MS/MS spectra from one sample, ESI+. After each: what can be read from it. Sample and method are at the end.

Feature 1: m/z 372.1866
[70.0649, 74] = C4H8N+
[72.0805, 32] = C4H10N+
[82.0651, 28] = C5H8N+
[83.0856, 28] = C6H11+
[86.0602, 81] = C4H8NO+
[97.1014, 55] = C7H13+
[114.0551, 38] = C5H8NO2+
[125.0960, 36] = C8H13O+
[131.0815, 100] = C5H11N2O2+
[304.1555, 44]
[362.6812, 58]
[366.1995, 34]
[370.2083, 32]
[372.1870, 57] = C15H26N5O6+ precursor
Which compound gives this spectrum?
Tentative composition C15H26N5O6+. This spectrum alone may not be enough to confirm it. Confidence 0.61. tR 3.5 min.
Possible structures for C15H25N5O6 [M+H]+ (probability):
  CC(NC(=O)C(N)CCC(N)=O)C(=O)N1CCCC1C(=O)NCC(=O)O (in silico) 10%
  something else 90%

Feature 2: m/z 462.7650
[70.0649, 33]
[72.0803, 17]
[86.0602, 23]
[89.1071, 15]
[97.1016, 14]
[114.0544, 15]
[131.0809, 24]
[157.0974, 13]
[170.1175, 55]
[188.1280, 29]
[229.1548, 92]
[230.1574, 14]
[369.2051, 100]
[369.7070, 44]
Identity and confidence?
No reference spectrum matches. No confident formula. Fragments with one fitting formula: 131.0809 C5H11N2O2+, 114.0544 C5H8NO2+, 97.1016 C7H13+, 89.1071 C4H13N2+, 86.0602 C4H8NO+, 72.0803 C4H10N+, 70.0649 C4H8N+. Often a marker: 70.0649 (proline immonium); isomers are possible. tR 4.0 min.

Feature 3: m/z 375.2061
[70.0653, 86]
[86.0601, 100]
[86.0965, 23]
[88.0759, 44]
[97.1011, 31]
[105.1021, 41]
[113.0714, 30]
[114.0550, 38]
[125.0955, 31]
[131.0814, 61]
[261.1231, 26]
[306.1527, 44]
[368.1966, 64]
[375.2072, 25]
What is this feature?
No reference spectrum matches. No confident formula. Fragments with one fitting formula: 114.0550 C5H8NO2+, 113.0714 C5H9N2O+, 105.1021 C4H13N2O+, 97.1011 C7H13+, 88.0759 C4H10NO+, 86.0965 C5H12N+, 86.0601 C4H8NO+, 70.0653 C4H8N+. Often a marker: 86.0965 (leucine or isoleucine immonium), 70.0653 (proline immonium); isomers are possible. tR 1.4 min.

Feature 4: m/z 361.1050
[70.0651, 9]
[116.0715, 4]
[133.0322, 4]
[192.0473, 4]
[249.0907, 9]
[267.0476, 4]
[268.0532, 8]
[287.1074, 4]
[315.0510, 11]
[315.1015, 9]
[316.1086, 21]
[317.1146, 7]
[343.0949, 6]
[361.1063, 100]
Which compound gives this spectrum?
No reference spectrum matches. Candidate ion formulas, none certain: C14H21N2O7S+ (78% of fragment height). Neutral losses: H2O to 343.0949, CH2O2 to 315.1015. Fragments with one fitting formula: 116.0715 C5H10NO2+, 70.0651 C4H8N+. Often a marker: 70.0651 (proline immonium); isomers are possible. tR 6.5 min.

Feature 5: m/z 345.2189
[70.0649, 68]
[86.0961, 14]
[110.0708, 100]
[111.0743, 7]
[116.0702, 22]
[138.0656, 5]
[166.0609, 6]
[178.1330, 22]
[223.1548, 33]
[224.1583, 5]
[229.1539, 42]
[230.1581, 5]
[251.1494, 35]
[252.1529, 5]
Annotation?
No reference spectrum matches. No confident formula. Fragments with one fitting formula: 116.0702 C5H10NO2+, 86.0961 C5H12N+, 70.0649 C4H8N+. Often a marker: 70.0649 (proline immonium); isomers are possible. tR 6.0 min.

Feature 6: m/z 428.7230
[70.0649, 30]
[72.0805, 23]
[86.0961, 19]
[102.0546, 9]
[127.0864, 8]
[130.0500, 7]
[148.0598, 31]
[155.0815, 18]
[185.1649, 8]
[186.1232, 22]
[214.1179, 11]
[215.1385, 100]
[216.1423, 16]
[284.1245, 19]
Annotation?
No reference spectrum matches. No confident formula. Fragments with one fitting formula: 130.0500 C5H8NO3+, 102.0546 C4H8NO2+, 86.0961 C5H12N+, 72.0805 C4H10N+, 70.0649 C4H8N+. Often a marker: 86.0961 (leucine or isoleucine immonium), 70.0649 (proline immonium); isomers are possible. tR 4.6 min.

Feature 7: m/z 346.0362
[70.0651, 39]
[110.0709, 56]
[178.1335, 12]
[223.1546, 17]
[228.0473, 45] = C13H10NOS+ (C3H2O5 lost)
[229.1544, 30]
[251.1499, 22]
[254.0275, 15] = C14H8NO2S+ (C2H4O4 lost)
[256.0424, 100] = C14H10NO2S+ (C2H2O4 lost)
[257.0466, 14]
[282.0217, 26] = C15H8NO3S+ (CH2O2 + H2O lost)
[284.0364, 23] = C15H10NO3S+ (CH2O3 lost)
[328.0272, 31] = C16H10NO5S+ (H2O lost)
[346.0374, 74] = C16H12NO6S+ precursor
Which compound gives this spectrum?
Tentative composition C16H12NO6S+. Confidence 0.76. tR 5.8 min.

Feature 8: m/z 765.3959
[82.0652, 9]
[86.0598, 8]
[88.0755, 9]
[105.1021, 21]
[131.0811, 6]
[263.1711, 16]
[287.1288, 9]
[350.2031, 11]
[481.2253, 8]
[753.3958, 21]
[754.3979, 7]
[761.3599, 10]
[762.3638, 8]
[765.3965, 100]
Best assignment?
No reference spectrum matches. No confident formula. Fragments with one fitting formula: 105.1021 C4H13N2O+, 88.0755 C4H10NO+, 86.0598 C4H8NO+, 82.0652 C5H8N+. tR 3.5 min.

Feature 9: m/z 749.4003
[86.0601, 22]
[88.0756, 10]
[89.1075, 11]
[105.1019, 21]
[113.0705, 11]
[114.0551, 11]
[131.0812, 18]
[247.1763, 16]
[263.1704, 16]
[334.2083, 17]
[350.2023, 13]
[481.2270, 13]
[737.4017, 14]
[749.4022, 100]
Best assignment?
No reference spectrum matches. No confident formula. Fragments with one fitting formula: 114.0551 C5H8NO2+, 113.0705 C5H9N2O+, 105.1019 C4H13N2O+, 89.1075 C4H13N2+, 88.0756 C4H10NO+, 86.0601 C4H8NO+. tR 3.6 min.

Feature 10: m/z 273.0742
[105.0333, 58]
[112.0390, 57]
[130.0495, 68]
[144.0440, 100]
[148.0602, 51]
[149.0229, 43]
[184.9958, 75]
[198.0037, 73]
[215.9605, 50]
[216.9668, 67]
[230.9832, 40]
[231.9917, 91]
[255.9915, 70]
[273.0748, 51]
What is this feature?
Likely formula C15H12O5 ([M+H]+, ion C15H13O5+). Some main peaks are unassigned, so the spectrum may be mixed. tR 6.8 min.

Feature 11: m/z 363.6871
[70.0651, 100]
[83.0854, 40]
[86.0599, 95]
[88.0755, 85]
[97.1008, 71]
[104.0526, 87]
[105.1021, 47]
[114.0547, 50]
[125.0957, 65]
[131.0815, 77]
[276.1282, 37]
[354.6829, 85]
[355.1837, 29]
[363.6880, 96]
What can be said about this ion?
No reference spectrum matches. No confident formula. Fragments with one fitting formula: 114.0547 C5H8NO2+, 105.1021 C4H13N2O+, 97.1008 C7H13+, 88.0755 C4H10NO+, 86.0599 C4H8NO+, 83.0854 C6H11+, 70.0651 C4H8N+. Often a marker: 70.0651 (proline immonium); isomers are possible. tR 4.7 min.

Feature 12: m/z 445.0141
[164.0158, 16] = C8H6NOS+
[189.9952, 6]
[192.0108, 27] = C9H6NO2S+
[210.0213, 15] = C9H8NO3S+
[217.9898, 12]
[236.0006, 57] = C10H6NO4S+
[237.0034, 6]
[254.0112, 5] = C10H8NO5S+ (C9H5NO2S lost)
[353.0043, 4] = C17H9N2O3S2+ (C2H4O4 lost)
[371.0154, 12] = C17H11N2O4S2+ (C2H2O3 lost)
[381.0001, 6]
[399.0094, 10] = C18H11N2O5S2+ (CH2O2 lost)
[427.0048, 13] = C19H11N2O6S2+ (H2O lost)
[445.0152, 100] = C19H13N2O7S2+ precursor
What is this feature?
Tentative composition C19H13N2O7S2+. Confidence 0.67. tR 7.7 min.

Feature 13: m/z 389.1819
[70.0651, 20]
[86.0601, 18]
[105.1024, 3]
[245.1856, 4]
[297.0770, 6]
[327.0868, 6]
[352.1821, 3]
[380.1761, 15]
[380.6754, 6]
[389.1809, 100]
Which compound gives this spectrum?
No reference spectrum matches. No confident formula. Fragments with one fitting formula: 105.1024 C4H13N2O+, 86.0601 C4H8NO+, 70.0651 C4H8N+. Often a marker: 70.0651 (proline immonium); isomers are possible. tR 2.3 min.

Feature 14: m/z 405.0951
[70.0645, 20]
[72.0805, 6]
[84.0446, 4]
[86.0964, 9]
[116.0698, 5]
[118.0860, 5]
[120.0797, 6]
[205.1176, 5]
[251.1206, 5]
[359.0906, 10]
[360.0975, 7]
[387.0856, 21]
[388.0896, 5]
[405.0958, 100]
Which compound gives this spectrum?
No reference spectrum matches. Candidate ion formulas, none certain: C15H21N2O9S+ (94% of fragment height). Top candidate: [M+H]+ of C15H20N2O9S. Under C15H21N2O9S+: main product ions: 387.0856 C15H19N2O8S+, 359.0906 C14H19N2O7S+, 205.1176 C8H17N2O4+, 120.0797 C8H10N+, 118.0860 C5H12NO2+, 116.0698 C5H10NO2+, 86.0964 C5H12N+, 84.0446 C4H6NO+, 72.0805 C4H10N+, 70.0645 C4H8N+. Neutral losses: H2O to 387.0856, CH2O2 to 359.0906. tR 5.0 min.

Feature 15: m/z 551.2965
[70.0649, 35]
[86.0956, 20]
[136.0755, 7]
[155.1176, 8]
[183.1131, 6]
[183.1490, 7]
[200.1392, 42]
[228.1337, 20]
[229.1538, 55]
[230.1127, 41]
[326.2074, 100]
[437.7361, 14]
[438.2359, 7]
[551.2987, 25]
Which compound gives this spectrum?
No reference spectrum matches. No confident formula. Fragments with one fitting formula: 86.0956 C5H12N+, 70.0649 C4H8N+. Often a marker: 86.0956 (leucine or isoleucine immonium), 70.0649 (proline immonium); isomers are possible. tR 5.6 min.

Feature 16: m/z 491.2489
[70.0650, 55] = C4H8N+
[72.0803, 9] = C4H10N+
[102.0550, 4]
[136.0752, 28] = C8H10NO+
[201.1231, 4]
[229.1178, 4] = C10H17N2O4+
[229.1541, 100] = C11H21N2O3+
[230.1569, 11]
[235.1430, 4] = C13H19N2O2+
[263.1385, 81] = C14H19N2O3+
[264.1419, 13]
[279.1335, 16] = C14H19N2O4+
[489.2706, 4]
[491.2495, 4] = C24H35N4O7+ precursor
Annotation?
Tentatively CCC(C)C(NC(=O)C(N)CC(=O)O)C(=O)N1CCCC1C(=O)NC(Cc1ccccc1)C(=O)O or a related isomer (C24H34N4O7, [M+H]+). Confidence 0.52. tR 4.5 min.
Possible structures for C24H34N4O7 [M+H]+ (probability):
  CC(C)C(NC(=O)C(N)CCC(=O)O)C(=O)N1CCCC1C(=O)NC(Cc1ccccc1)C(=O)O (in silico) 10%
  CCC(C)C(NC(=O)C(N)CC(=O)O)C(=O)N1CCCC1C(=O)NC(Cc1ccccc1)C(=O)O 5%
  CC(C)C(N)C(=O)NC(CCC(=O)O)C(=O)N1CCCC1C(=O)NC(Cc1ccccc1)C(=O)O (in silico) 4%
  something else 81%

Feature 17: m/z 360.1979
[70.0650, 100] = C4H8N+
[83.0856, 39] = C6H11+
[84.0442, 42] = C4H6NO+
[86.0599, 84] = C4H8NO+
[88.0757, 30] = C4H10NO+
[97.1013, 44] = C7H13+
[101.0707, 33] = C4H9N2O+
[114.0546, 42] = C5H8NO2+
[125.0958, 43] = C8H13O+
[131.0810, 80] = C5H11N2O2+
[191.0655, 34] = C6H11N2O5+ (C7H15N5 lost)
[291.1471, 73]
[353.1917, 96]
[360.1972, 34] = C13H26N7O5+ precursor
What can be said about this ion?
Tentative composition C13H26N7O5+. This spectrum alone may not be enough to confirm it. Confidence 0.66. tR 3.4 min.

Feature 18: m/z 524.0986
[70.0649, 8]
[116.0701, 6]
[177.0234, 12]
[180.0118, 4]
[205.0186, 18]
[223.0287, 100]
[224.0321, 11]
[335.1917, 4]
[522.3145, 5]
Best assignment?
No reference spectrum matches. Candidate ion formulas, none certain: C26H22NO9S+ (87% of fragment height). Fragments with one fitting formula: 116.0701 C5H10NO2+, 70.0649 C4H8N+. tR 6.5 min.

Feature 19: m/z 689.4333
[70.0648, 18] = C4H8N+
[86.0962, 7] = C5H12N+
[110.0706, 38] = C5H8N3+
[138.0656, 6] = C6H8N3O+
[178.1332, 6] = C10H16N3+
[183.1493, 17] = C10H19N2O+
[211.1437, 16] = C11H19N2O2+
[223.1549, 62]
[224.1576, 7]
[229.1541, 100] = C11H21N2O3+
[230.1582, 14]
[251.1503, 46] = C12H19N4O2+
[252.1532, 6]
[689.4319, 89] = C34H57N8O7+ precursor
Which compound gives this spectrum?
Tentatively CC(C)CC(NC(=O)C1CCCN1C(=O)C(CC(C)C)NC(=O)C1CCCN1C(=O)C(CC(C)C)NC(=O)C(N)Cc1cnc[nH]1)C(=O)O or a related isomer (C34H56N8O7, [M+H]+). Confidence 0.51. tR 6.1 min.
Possible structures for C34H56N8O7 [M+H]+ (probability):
  CC(C)CC(NC(=O)C1CCCN1C(=O)C(CC(C)C)NC(=O)C1CCCN1C(=O)C(CC(C)C)NC(=O)C(N)Cc1cnc[nH]1)C(=O)O 31%
  CC(C)CC(N)C(=O)NC(Cc1cnc[nH]1)C(=O)NC(CC(C)C)C(=O)N1CCCC1C(=O)NC(CC(C)C)C(=O)N1CCCC1C(=O)O 4%
  something else 65%

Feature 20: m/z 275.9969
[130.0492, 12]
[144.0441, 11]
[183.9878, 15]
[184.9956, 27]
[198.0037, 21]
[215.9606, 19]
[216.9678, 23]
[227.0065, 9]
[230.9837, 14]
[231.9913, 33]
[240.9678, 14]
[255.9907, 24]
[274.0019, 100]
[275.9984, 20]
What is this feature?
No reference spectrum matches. No confident formula. Neutral losses: HF to 255.9907. tR 6.7 min.

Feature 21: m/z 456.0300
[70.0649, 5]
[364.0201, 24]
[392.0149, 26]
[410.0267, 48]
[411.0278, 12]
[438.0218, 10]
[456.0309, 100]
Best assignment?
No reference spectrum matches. No confident formula. Neutral losses: H2O to 438.0218, CH2O2 to 410.0267, CH2O2 + H2O to 392.0149. Fragments with one fitting formula: 70.0649 C4H8N+. tR 6.3 min.

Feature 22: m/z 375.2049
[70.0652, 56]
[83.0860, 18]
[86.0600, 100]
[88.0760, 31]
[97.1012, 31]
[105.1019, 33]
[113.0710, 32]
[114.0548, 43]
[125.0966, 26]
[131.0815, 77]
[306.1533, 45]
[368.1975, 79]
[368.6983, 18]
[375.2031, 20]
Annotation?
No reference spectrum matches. No confident formula. Fragments with one fitting formula: 125.0966 C8H13O+, 114.0548 C5H8NO2+, 113.0710 C5H9N2O+, 105.1019 C4H13N2O+, 97.1012 C7H13+, 88.0760 C4H10NO+, 86.0600 C4H8NO+, 83.0860 C6H11+, 70.0652 C4H8N+. Often a marker: 70.0652 (proline immonium); isomers are possible. tR 2.2 min.

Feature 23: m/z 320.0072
[86.0961, 7]
[164.0168, 6] = C8H6NOS+ (C3H8O3S2 lost)
[180.0120, 10] = C8H6NO2S+ (C3H8O2S2 lost)
[181.0189, 10] = C8H7NO2S+•
[194.0268, 7] = C9H8NO2S+ (C2H6O2S2 lost)
[212.9911, 13] = C8H7NO2S2+•
[225.9987, 25] = C9H8NO2S2+ (C2H6O2S lost)
[227.0036, 6]
[228.0150, 100] = C9H10NO2S2+ (C2H4O2S lost)
[229.0168, 9]
[272.0042, 84] = C10H10NO4S2+ (CH4S lost)
[273.0120, 69] = C10H11NO4S2+•
[274.0107, 15]
[320.0075, 19] = C11H14NO4S3+ precursor
Identity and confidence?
Likely formula C11H13NO4S3 ([M+H]+, ion C11H14NO4S3+). Confidence 0.82. tR 4.1 min.

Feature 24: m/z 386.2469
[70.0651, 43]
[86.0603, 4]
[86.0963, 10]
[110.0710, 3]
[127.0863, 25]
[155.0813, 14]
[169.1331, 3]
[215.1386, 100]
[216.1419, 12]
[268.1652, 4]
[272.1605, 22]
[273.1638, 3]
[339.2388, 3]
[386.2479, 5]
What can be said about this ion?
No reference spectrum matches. No confident formula. Fragments with one fitting formula: 86.0963 C5H12N+, 70.0651 C4H8N+. Often a marker: 70.0651 (proline immonium); isomers are possible. tR 3.5 min.

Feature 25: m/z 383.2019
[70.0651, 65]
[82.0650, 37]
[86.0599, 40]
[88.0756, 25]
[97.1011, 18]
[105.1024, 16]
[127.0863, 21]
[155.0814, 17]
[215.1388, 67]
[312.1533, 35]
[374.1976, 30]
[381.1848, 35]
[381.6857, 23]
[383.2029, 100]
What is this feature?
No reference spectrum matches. No confident formula. Fragments with one fitting formula: 105.1024 C4H13N2O+, 97.1011 C7H13+, 88.0756 C4H10NO+, 86.0599 C4H8NO+, 82.0650 C5H8N+, 70.0651 C4H8N+. Often a marker: 70.0651 (proline immonium); isomers are possible. tR 3.4 min.

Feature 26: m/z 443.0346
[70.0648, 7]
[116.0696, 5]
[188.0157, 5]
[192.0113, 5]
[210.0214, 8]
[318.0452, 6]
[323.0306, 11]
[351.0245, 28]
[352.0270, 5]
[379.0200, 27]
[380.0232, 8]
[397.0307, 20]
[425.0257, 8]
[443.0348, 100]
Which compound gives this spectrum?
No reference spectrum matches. Candidate ion formulas, none certain: C20H15N2O6S2+ (100% of fragment height). Neutral losses: H2O to 425.0257, CH2O2 to 397.0307, CH2O2 + H2O to 379.0200. Fragments with one fitting formula: 116.0696 C5H10NO2+, 70.0648 C4H8N+. Often a marker: 70.0648 (proline immonium); isomers are possible. tR 6.1 min.

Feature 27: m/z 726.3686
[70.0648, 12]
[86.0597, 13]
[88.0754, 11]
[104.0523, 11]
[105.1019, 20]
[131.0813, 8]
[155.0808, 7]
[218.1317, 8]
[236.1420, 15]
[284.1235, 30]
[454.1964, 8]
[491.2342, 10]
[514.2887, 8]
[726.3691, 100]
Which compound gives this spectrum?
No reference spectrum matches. No confident formula. Fragments with one fitting formula: 105.1019 C4H13N2O+, 88.0754 C4H10NO+, 86.0597 C4H8NO+, 70.0648 C4H8N+. Often a marker: 70.0648 (proline immonium); isomers are possible. tR 4.8 min.

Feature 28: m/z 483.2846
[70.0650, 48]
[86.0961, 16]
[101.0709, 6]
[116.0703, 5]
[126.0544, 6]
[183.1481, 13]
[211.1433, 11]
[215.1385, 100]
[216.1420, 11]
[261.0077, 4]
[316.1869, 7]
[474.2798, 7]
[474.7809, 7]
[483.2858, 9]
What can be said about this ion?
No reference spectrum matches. No confident formula. Fragments with one fitting formula: 101.0709 C4H9N2O+, 86.0961 C5H12N+, 70.0650 C4H8N+. Often a marker: 86.0961 (leucine or isoleucine immonium), 70.0650 (proline immonium); isomers are possible. tR 5.4 min.

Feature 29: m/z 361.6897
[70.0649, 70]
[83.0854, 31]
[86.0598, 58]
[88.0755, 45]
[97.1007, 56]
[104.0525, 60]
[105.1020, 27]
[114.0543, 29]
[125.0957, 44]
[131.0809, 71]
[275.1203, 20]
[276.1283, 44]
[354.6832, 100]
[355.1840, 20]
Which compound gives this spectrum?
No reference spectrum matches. No confident formula. Fragments with one fitting formula: 131.0809 C5H11N2O2+, 114.0543 C5H8NO2+, 105.1020 C4H13N2O+, 97.1007 C7H13+, 88.0755 C4H10NO+, 86.0598 C4H8NO+, 83.0854 C6H11+, 70.0649 C4H8N+. Often a marker: 70.0649 (proline immonium); isomers are possible. tR 4.7 min.

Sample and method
Organism or sample type: Burkholderia cenocepacia
Instrument: impact II
Genotype: wild type
Strain: J2315
Medium: M9 minimal medium
Method: positive mode, impact II
Extract: C18 SPE
Study: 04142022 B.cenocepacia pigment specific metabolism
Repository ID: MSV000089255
